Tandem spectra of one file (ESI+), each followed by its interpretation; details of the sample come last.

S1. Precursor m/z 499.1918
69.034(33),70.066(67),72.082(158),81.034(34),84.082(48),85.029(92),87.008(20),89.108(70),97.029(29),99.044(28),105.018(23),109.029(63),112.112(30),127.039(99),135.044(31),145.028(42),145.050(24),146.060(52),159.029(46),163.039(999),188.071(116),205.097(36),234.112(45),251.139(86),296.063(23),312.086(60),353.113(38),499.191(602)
Low-mass fragments fit 127.039 C6H7O3+, 109.029 C6H5O2+, 89.108 C4H13N2+, 85.029 C4H5O2+. Tentative formulas, best first: C22H31N2O11+ (77% of fragment height). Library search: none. Energy setting: 27.5.

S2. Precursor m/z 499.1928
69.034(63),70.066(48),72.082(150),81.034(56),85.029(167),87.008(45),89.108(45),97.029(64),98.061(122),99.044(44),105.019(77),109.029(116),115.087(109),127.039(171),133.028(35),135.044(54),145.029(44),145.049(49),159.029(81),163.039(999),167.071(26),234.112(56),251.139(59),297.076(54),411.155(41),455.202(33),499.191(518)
Low-mass fragments fit 159.029 C6H7O5+, 127.039 C6H7O3+, 115.087 C5H11N2O+, 109.029 C6H5O2+, 105.019 C3H5O4+, 98.061 C5H8NO+, 97.029 C5H5O2+, 85.029 C4H5O2+. No formula scored well. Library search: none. Energy setting: 27.5.

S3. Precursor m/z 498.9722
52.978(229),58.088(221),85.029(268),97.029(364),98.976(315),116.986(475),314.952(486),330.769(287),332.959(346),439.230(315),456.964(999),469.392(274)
Likely inorganic or metal-containing ion. Energy setting: 27.5.

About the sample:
Study organism: Selaginella moellendorffii
MS platform: Q Exactive
Data set: Reference metabolome of Selaginella moellendorffii, several tissues, redundant spectra removed
